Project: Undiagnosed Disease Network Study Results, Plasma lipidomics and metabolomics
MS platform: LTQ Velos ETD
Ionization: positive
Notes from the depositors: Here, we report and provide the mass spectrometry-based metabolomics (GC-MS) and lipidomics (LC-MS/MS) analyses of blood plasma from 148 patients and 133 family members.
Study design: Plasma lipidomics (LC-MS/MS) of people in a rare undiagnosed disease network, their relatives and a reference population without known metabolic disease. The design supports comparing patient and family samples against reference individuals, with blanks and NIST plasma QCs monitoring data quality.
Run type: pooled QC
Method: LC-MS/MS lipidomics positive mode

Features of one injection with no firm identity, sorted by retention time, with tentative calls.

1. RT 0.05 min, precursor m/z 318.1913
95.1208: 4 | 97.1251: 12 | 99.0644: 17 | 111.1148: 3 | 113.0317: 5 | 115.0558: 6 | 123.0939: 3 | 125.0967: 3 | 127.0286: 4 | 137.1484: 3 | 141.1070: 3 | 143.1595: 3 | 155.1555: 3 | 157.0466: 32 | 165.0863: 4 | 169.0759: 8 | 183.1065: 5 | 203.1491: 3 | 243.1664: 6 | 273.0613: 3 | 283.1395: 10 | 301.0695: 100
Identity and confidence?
Ion formula C15H28NO6+; adduct and structure open. A better scan would help confirm this. Some main peaks are unassigned, so the spectrum may be mixed.

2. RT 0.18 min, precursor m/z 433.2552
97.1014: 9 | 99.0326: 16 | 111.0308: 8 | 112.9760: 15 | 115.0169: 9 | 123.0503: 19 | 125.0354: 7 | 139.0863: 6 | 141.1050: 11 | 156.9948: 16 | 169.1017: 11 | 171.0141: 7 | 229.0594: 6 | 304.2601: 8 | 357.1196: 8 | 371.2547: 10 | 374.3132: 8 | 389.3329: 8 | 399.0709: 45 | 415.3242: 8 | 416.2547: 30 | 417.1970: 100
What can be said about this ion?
Low-mass fragments fit 169.1017 C13H13+, 97.1014 C7H13+. Formula: undetermined. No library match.

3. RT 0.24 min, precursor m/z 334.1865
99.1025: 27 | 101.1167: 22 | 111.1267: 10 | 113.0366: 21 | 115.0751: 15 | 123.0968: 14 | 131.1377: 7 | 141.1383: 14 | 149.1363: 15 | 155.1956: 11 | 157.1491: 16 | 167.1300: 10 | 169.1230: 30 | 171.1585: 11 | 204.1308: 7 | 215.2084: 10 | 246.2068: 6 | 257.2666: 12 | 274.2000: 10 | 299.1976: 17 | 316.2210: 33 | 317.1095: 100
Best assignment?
Low-mass fragments fit 169.1230 C10H17O2+, 141.1383 C8H17N2+. Formula: undetermined. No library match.
